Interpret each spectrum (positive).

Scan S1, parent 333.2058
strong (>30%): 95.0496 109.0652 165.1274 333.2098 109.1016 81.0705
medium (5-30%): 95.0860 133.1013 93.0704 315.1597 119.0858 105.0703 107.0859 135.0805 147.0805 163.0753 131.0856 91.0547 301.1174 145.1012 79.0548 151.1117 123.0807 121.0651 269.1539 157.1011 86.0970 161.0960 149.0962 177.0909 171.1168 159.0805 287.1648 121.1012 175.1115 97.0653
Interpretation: Losses from the precursor: C2H6O to 287.1648. Low-mass fragments fit 165.1274 C11H17O+, 109.1016 C8H13+, 109.0652 C7H9O+, 95.0496 C6H7O+, 81.0705 C6H9+. No confident formula. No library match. RT 6.1 min.

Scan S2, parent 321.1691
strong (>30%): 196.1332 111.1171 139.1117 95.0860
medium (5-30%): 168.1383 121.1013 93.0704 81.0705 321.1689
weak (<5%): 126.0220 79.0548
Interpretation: Ion formula C18H25O5+; adduct and structure open. RT 5.9 min.

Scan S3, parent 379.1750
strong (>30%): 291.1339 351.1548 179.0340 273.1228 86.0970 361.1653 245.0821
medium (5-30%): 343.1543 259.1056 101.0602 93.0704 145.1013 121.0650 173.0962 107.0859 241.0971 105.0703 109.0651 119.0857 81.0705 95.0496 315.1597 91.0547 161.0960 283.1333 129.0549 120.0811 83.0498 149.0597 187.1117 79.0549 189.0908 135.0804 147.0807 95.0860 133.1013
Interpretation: Losses from the precursor: H2O to 361.1653, 2 H2O to 343.1543, CH2O2 + H2O to 315.1597. Low-mass fragments fit 121.0650 C8H9O+, 107.0859 C8H11+, 101.0602 C5H9O2+, 93.0704 C7H9+, 86.0970 C5H12N+. Often a marker: 86.0970 (leucine or isoleucine immonium); isomers are possible. No confident formula. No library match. RT 6.0 min.

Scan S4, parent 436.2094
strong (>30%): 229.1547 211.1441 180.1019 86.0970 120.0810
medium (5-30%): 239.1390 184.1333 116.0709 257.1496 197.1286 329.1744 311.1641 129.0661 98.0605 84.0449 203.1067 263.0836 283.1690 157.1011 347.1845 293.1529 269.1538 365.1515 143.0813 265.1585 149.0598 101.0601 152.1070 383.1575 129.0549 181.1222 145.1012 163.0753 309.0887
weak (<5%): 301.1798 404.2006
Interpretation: Tentative composition C20H35ClNO7+. Another ion of the same compound would help confirm this. RT 6.0 min.

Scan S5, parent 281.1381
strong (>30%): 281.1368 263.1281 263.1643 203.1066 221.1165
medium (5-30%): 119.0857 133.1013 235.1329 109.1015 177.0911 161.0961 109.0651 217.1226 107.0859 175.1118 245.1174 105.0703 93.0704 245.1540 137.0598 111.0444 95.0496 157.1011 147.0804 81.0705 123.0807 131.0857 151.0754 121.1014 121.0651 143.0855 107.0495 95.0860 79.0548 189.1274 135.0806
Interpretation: Losses from the precursor: H2O to 263.1281, CH2O2 to 235.1329, C2H4O2 to 221.1165, C6H10O5 to 119.0857. Likely formula C15H20O5 ([M+H]+, ion C15H21O5+). RT 5.9 min.

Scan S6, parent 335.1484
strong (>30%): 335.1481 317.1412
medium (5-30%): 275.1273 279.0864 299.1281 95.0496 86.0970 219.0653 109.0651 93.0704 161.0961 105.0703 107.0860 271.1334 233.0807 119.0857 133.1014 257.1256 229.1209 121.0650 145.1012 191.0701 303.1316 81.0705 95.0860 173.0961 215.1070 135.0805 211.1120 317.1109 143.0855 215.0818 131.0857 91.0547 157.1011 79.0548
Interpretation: Losses from the precursor: 2 H2O to 299.1281, C4H8 to 279.0864, C2H4O2 to 275.1273, CH2O2 + H2O to 271.1334. Low-mass fragments fit 109.0651 C7H9O+, 105.0703 C8H9+, 95.0496 C6H7O+, 93.0704 C7H9+, 86.0970 C5H12N+. Often a marker: 86.0970 (leucine or isoleucine immonium); isomers are possible. No confident formula. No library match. RT 5.7 min.

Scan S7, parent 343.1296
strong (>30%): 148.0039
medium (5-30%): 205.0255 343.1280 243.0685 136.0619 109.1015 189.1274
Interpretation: Tentative composition C13H24N2NaO5S+. RT 5.8 min.
Candidates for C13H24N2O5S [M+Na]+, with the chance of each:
- CCCCCCC=CC(=O)NCC(=O)NCCS(=O)(=O)O (in silico) 0.11
- not listed 0.89

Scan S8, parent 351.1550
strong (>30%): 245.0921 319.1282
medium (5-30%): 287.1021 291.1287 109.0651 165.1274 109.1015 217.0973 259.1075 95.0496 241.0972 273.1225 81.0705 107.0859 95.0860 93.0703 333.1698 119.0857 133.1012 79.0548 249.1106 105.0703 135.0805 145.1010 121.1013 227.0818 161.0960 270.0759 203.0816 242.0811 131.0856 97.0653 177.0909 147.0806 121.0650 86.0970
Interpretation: Losses from the precursor: CH4O to 319.1282. Tentative composition C17H23N2O6+. RT 6.0 min.
Candidates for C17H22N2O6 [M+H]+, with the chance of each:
- COC(=O)C1C(C)NC(C)C(C(=O)OC)C1c1cccc([N+](=O)[O-])c1 0.18
- NC1C2C(CC(=O)O)OCC=C3CN4CCC1(C(=O)C(=O)O)C4CC32 0.04
- not listed 0.78

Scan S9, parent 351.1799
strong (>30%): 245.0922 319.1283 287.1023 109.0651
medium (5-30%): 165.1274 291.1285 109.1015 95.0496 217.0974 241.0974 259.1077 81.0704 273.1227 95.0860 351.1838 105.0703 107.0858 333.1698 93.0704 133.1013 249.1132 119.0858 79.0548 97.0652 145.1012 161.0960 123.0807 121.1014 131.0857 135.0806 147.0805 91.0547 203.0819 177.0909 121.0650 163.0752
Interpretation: Likely formula C19H26O6 ([M+H]+, ion C19H27O6+). Much of the strong signal is not assigned to this ion. RT 6.0 min.

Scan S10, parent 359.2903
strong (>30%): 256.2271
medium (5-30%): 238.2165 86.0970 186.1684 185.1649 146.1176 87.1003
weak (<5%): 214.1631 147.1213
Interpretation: Low-mass fragments fit 146.1176 C7H16NO2+, 86.0970 C5H12N+. Often a marker: 86.0970 (leucine or isoleucine immonium); isomers are possible. Ranked ion formulas (unconfirmed): C19H39N2O4+ 0.60. Top candidate: [M+H]+ of C19H38N2O4. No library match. RT 5.7 min.

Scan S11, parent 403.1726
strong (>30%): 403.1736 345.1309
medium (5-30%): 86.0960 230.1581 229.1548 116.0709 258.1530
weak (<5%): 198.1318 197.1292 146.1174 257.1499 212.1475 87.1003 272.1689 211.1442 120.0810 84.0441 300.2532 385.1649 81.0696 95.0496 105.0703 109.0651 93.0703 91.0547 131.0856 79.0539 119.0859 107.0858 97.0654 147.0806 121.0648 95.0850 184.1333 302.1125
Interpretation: Low-mass fragments fit 146.1174 C7H16NO2+, 120.0810 C8H10N+, 116.0709 C5H10NO2+, 86.0960 C5H12N+, 84.0441 C4H6NO+. Often a marker: 86.0960 (leucine or isoleucine immonium); isomers are possible. Ranked ion formulas (unconfirmed): C18H31N2O4S2+ 0.11. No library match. RT 5.8 min.

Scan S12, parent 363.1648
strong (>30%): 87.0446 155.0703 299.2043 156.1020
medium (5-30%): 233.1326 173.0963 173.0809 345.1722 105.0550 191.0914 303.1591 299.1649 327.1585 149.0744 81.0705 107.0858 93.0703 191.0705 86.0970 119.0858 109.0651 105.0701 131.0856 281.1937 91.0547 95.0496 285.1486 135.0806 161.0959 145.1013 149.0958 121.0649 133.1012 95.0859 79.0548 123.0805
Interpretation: Likely CC(O)CC(=O)OC(C)CC(=O)OC(C)CC(=O)OC(C)CC(=O)O (C16H26O9, [M+H]+). Likely class: Carboxylic acids and derivatives. RT 6.1 min.
Candidates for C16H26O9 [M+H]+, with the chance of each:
- CC(O)CC(=O)OC(C)CC(=O)OC(C)CC(=O)OC(C)CC(=O)O 0.70
- not listed 0.30

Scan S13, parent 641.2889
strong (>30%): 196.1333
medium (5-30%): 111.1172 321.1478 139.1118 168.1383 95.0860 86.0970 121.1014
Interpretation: Tentative composition C26H49N4O10S2+. RT 5.8 min.
Candidates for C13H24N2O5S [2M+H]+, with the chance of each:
- CCCCCCC=CC(=O)NCC(=O)NCCS(=O)(=O)O (in silico) 0.12
- not listed 0.88

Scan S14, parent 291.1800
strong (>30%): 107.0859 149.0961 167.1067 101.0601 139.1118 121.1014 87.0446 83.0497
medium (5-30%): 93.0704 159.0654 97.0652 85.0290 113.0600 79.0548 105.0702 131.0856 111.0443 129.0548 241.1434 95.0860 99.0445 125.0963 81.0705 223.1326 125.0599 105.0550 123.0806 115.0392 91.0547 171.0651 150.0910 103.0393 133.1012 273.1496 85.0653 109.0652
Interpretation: Likely formula C14H26O6 ([M+H]+, ion C14H27O6+). RT 5.7 min.

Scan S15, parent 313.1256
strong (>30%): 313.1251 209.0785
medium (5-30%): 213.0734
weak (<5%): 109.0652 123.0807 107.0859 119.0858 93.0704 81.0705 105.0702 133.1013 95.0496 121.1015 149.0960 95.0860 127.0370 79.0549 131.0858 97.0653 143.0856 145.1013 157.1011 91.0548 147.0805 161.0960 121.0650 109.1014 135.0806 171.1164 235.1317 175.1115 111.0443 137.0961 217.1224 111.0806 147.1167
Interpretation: Likely formula C13H22O7 ([M+Na]+, ion C13H22NaO7+). RT 6.1 min.
Candidates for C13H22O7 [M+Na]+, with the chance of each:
- COC(=O)CC(C)OC(=O)CC(C)OC(=O)CC(C)O 0.10
- not listed 0.90

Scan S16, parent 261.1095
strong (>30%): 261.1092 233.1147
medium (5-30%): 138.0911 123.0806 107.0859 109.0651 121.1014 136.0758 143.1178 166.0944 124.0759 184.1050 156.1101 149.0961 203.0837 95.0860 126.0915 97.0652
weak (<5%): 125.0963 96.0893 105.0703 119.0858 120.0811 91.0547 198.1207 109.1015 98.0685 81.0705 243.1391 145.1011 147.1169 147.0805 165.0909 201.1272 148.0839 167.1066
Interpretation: Losses from the precursor: CO to 233.1147. Low-mass fragments fit 143.1178 C7H15N2O+, 138.0911 C8H12NO+, 136.0758 C8H10NO+, 109.0651 C7H9O+, 107.0859 C8H11+. Often a marker: 136.0758 (tyrosine immonium); isomers are possible. Ranked ion formulas (unconfirmed): C11H13N6O2+ 0.16. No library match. RT 6.0 min.

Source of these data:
Source given for the study: environmental samples
Mass spectrometer: Q Exactive
Preparation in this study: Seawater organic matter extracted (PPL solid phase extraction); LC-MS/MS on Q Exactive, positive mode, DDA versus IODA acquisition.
Material: seawater dissolved organic matter
Method: IODA acquisition, positive mode
Project: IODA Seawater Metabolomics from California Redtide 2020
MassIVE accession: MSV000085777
